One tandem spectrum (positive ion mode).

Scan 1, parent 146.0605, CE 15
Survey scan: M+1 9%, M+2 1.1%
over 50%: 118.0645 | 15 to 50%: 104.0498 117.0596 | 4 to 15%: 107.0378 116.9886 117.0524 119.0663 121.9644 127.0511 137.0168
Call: The ion is C9H8NO+. This scan alone may not settle the call. Estimated probability 0.98. Retention time: 4.3 min.
Assigned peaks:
m/z 104.0498 C7H6N+ (C2H2O lost)
m/z 118.0645 C8H8N+ (CO lost)

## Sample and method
Instrument: Waters SYNAPT G2-S
